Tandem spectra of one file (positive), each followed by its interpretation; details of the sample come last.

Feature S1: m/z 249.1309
83.0857 : 4 <C6H11+ (C9H10OS lost)>; 84.9597 : 5; 95.0856 : 5 <C7H11+ (C8H10OS lost)>; 105.0699 : 4 <C8H9+ (C7H12OS lost)>; 107.0857 : 3 <C8H11+ (C7H10OS lost)>; 119.0859 : 7 <C9H11+ (C6H10OS lost)>; 133.1013 : 8 <C10H13+ (C5H8OS lost)>; 143.9965 : 5;
147.0266 : 6 <C9H7S+ (C6H14O lost)>; 147.1170 : 8 <C11H15+ (C4H6OS lost)>; 161.0421 : 18 <C10H9S+ (C5H12O lost)>; 161.0961 : 18 <C11H13O+ (C4H8S lost)>; 161.1327 : 5 <C12H17+ (C3H4OS lost)>; 163.0577 : 5 <C10H11S+ (C5H10O lost)>; 173.1326 : 5 <C13H17+ (C2H4OS lost)>; 175.0578 : 37 <C11H11S+ (C4H10O lost)>;
175.1116 : 5 <C12H15O+ (C3H6S lost)>; 189.0734 : 46 <C12H13S+ (C3H8O lost)>; 189.1272 : 5 <C13H17O+ (C2H4S lost)>; 189.1635 : 9 <C14H21+ (COS lost)>; 190.0809 : 3; 191.1431 : 4 <C13H19O+ (C2H2S lost)>; 203.0887 : 9 <C13H15S+ (C2H6O lost)>; 203.1796 : 11;
213.1639 : 5; 231.1196 : 6 <C15H19S+ (H2O lost)>; 231.1746 : 55; 249.1306 : 100 <C15H21OS+ (precursor)>
Best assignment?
The ion is C15H21OS+. Estimated probability 0.91. It comes off at 9.2 min.

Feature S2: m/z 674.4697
87.0444 : 2; 89.0598 : 4; 101.0598 : 6 <C5H9O2+>; 115.0756 : 3; 117.0548 : 100 <C5H9O3+>; 117.0911 : 14 <C6H13O2+>; 131.0705 : 11 <C6H11O3+>; 175.0971 : 9 <C8H15O4+>;
175.1331 : 5 <C9H19O3+>; 233.1385 : 2; 233.1748 : 2
Identity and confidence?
Ion formula probably C32H68NO13+. Estimated probability 0.51. It comes off at 9.2 min.

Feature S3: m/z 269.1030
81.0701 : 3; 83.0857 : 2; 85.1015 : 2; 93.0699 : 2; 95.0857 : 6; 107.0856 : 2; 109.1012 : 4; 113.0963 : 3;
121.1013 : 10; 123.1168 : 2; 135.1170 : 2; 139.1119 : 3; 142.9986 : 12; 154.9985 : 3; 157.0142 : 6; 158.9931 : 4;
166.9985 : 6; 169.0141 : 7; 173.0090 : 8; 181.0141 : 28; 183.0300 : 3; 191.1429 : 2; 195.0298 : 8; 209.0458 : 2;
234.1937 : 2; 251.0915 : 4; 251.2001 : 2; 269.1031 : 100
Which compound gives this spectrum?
Neutral losses: H2O to 251.0915. Fragments with one fitting formula: 139.1119 C9H15O+, 135.1170 C10H15+, 123.1168 C9H15+, 121.1013 C9H13+, 113.0963 C7H13O+, 109.1012 C8H13+, 107.0856 C8H11+, 95.0857 C7H11+, 93.0699 C7H9+, 85.1015 C6H13+, 83.0857 C6H11+, 81.0701 C6H9+. Ranked ion formulas (unconfirmed): C14H21OS2+, score 0.41. It comes off at 9.1 min.

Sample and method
Source given for the study: environmental samples
Mass spectrometer: Q Exactive
Preparation in this study: Water and aerosol filter extracts cleaned up by PPL solid-phase extraction, analysed by non-targeted LC-MS/MS on a Q Exactive.
Sample metadata: material: aerosol filter extract
Dataset: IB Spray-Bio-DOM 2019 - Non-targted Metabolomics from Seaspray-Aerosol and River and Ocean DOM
